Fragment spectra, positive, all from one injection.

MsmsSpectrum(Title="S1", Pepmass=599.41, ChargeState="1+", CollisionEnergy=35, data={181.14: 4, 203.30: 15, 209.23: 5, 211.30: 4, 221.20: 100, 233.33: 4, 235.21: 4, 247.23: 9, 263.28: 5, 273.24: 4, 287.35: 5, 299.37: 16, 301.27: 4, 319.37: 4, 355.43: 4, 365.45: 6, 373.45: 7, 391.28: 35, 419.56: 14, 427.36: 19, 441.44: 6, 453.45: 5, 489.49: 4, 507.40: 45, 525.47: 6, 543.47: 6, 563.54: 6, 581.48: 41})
Best ion formula, uncertain: C40H55O4+. The call may need more than this one scan. Elutes at 40.3 min.

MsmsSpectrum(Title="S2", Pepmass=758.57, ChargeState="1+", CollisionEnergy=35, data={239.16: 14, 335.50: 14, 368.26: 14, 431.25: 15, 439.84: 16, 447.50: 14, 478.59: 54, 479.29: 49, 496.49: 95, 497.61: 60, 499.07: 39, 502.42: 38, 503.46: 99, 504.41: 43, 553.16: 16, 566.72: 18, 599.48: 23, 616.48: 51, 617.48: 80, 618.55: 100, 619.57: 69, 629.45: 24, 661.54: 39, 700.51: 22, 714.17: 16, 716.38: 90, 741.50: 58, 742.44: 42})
Best ion formula, uncertain: C42H81NO8P+. The call may need more than this one scan. Elutes at 40.2 min.

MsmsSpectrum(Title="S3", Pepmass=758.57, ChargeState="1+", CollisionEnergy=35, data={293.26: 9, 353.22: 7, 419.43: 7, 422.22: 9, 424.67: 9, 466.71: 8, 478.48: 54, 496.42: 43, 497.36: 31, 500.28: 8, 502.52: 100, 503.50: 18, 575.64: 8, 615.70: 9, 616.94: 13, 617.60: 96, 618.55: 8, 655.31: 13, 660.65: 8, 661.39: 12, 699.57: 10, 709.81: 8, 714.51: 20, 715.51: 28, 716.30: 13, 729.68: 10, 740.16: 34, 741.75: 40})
Best ion formula, uncertain: C42H81NO8P+. The call may need more than this one scan. (p = 0.76). Elutes at 40.3 min.

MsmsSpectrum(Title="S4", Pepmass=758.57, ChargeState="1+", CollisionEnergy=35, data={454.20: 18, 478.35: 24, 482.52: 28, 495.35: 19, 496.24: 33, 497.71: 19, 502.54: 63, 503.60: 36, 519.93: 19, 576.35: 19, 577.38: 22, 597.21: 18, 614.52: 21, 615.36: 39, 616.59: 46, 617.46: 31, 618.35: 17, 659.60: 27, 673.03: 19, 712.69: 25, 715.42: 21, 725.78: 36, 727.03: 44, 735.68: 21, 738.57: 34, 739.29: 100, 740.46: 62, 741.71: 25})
Best ion formula, uncertain: C42H81NO8P+. The call may need more than this one scan. Elutes at 40.3 min.

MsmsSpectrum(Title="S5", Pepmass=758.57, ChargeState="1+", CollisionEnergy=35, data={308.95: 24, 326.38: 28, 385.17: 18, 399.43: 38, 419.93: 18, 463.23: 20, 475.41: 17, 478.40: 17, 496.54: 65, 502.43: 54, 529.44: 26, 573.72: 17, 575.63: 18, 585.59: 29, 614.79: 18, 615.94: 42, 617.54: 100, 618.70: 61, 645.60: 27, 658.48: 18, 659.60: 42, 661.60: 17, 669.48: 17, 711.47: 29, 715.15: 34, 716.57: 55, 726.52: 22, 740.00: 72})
Best ion formula, uncertain: C42H81NO8P+. The call may need more than this one scan. Elutes at 40.2 min.

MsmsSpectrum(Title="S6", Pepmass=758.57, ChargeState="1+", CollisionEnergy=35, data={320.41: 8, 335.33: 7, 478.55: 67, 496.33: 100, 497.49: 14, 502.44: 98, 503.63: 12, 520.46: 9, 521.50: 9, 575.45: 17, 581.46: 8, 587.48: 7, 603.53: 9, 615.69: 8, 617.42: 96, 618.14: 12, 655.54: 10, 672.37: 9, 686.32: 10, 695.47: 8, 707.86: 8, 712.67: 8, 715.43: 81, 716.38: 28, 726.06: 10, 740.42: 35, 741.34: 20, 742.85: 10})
Best ion formula, uncertain: C42H81NO8P+. The call may need more than this one scan. Elutes at 40.2 min.

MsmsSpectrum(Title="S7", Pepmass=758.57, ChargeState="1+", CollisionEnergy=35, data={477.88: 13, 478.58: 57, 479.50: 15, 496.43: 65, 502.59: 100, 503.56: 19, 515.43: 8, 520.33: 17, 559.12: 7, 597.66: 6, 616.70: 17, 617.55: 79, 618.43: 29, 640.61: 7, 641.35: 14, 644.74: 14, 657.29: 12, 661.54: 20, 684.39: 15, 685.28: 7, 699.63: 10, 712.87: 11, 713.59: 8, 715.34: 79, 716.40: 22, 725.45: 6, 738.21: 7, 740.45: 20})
Best ion formula, uncertain: C42H81NO8P+. The call may need more than this one scan. Elutes at 40.2 min.

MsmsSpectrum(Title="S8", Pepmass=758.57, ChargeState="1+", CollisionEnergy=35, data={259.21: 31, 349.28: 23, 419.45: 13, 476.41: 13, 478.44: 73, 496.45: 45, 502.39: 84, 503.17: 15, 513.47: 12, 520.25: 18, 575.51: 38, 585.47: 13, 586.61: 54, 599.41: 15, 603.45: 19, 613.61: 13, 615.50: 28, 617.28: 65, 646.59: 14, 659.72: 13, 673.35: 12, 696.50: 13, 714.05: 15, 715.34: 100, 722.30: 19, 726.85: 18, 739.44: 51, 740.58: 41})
Best ion formula, uncertain: C42H81NO8P+. The call may need more than this one scan. Elutes at 40.3 min.

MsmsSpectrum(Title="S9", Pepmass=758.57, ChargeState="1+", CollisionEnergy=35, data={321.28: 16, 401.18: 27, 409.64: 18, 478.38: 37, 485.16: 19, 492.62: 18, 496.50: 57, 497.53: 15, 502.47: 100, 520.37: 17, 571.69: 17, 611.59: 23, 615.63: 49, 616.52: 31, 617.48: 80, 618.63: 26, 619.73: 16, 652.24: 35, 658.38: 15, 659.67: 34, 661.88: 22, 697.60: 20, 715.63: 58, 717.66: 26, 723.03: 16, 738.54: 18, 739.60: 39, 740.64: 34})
Best ion formula, uncertain: C42H81NO8P+. The call may need more than this one scan. Elutes at 40.2 min.

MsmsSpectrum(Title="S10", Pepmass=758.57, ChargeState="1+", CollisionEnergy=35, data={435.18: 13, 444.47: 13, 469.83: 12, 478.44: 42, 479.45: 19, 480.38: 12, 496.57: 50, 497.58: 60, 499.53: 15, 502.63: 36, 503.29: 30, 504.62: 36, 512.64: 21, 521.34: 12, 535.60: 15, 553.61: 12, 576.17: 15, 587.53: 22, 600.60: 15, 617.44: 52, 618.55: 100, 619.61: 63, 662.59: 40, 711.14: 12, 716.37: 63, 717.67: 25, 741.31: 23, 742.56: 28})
Best ion formula, uncertain: C42H81NO8P+. The call may need more than this one scan. Elutes at 40.3 min.

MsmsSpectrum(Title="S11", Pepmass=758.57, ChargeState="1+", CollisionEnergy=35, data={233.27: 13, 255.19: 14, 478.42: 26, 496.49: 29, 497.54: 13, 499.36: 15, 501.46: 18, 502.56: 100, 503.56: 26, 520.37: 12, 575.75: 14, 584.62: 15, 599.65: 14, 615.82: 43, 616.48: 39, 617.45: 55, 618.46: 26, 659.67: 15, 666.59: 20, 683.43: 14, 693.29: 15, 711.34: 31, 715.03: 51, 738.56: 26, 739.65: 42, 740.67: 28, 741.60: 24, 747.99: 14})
Best ion formula, uncertain: C42H81NO8P+. The call may need more than this one scan. Elutes at 40.3 min.

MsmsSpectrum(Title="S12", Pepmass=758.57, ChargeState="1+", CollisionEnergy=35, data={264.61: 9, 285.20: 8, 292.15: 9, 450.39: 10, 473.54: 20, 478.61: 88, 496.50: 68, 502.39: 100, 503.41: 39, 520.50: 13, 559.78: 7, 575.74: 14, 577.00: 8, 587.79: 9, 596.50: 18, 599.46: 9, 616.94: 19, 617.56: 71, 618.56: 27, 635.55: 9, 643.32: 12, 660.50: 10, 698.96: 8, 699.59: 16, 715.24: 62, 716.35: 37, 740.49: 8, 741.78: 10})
Best ion formula, uncertain: C42H81NO8P+. The call may need more than this one scan. Elutes at 40.1 min.

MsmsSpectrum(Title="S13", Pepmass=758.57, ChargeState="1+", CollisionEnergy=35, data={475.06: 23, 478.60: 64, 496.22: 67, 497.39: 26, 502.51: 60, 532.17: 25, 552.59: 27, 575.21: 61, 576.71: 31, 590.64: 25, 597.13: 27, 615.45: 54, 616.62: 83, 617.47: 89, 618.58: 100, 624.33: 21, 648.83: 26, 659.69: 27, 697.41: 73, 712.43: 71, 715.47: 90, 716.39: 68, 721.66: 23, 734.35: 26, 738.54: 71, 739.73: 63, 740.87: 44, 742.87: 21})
Best ion formula, uncertain: C42H81NO8P+. The call may need more than this one scan. Elutes at 40.2 min.

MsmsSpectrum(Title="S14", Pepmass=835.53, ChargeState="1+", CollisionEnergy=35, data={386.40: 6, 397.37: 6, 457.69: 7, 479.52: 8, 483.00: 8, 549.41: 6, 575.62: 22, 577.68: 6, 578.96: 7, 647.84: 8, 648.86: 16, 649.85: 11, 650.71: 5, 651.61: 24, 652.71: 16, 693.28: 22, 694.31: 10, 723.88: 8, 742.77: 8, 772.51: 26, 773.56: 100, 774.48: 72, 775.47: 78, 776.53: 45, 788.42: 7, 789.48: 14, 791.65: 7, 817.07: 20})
Best ion formula, uncertain: C48H76NaO10+. The call may need more than this one scan. Elutes at 40.2 min.

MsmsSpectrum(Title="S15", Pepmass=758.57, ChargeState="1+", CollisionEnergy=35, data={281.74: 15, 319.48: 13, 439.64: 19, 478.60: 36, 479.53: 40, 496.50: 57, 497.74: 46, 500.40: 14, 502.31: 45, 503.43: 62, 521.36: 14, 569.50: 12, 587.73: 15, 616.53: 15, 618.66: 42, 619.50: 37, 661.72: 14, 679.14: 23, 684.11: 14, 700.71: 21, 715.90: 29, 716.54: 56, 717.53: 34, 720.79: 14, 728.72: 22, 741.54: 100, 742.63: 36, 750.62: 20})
Best ion formula, uncertain: C42H81NO8P+. The call may need more than this one scan. Elutes at 40.2 min.

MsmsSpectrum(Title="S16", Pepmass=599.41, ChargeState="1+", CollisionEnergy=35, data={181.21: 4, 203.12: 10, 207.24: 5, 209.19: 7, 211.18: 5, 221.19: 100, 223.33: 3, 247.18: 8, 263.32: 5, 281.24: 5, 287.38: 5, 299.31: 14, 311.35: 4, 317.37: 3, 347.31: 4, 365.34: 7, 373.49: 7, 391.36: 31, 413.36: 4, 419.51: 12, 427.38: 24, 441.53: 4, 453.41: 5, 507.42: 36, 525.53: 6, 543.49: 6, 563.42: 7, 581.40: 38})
Best ion formula, uncertain: C40H55O4+. The call may need more than this one scan. (p = 0.72). Elutes at 40.3 min.

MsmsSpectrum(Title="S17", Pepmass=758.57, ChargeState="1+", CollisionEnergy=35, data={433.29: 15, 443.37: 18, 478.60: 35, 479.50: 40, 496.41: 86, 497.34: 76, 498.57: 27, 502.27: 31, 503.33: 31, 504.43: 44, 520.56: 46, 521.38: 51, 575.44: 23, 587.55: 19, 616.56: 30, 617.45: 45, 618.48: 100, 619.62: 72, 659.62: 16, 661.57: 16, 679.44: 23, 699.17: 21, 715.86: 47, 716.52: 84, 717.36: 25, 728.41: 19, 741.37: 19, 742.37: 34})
Best ion formula, uncertain: C42H81NO8P+. The call may need more than this one scan. Elutes at 40.1 min.

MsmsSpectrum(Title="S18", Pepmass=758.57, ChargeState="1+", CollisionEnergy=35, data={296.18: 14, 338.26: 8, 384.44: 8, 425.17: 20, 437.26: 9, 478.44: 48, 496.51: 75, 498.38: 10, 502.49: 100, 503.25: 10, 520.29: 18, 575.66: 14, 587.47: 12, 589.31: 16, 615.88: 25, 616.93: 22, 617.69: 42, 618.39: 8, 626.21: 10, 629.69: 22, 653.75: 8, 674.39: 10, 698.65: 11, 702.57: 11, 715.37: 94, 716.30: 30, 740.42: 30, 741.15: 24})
Best ion formula, uncertain: C42H81NO8P+. The call may need more than this one scan. Elutes at 40.3 min.

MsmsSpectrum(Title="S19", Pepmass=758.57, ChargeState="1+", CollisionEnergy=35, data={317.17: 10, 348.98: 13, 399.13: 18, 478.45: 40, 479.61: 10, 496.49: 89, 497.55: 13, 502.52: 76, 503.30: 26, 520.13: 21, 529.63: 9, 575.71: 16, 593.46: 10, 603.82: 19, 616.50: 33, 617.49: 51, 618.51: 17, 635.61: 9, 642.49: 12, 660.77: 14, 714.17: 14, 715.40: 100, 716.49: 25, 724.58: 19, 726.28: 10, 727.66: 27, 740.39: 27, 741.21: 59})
Best ion formula, uncertain: C42H81NO8P+. The call may need more than this one scan. Elutes at 40.3 min.

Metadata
Listed for the study as a whole: Medicago truncatula, blank sample
Instrument: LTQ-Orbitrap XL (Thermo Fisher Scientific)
Run details: tissue: shoot; cultivar: Jemalong A17; treatment: 34S-labeled
Title: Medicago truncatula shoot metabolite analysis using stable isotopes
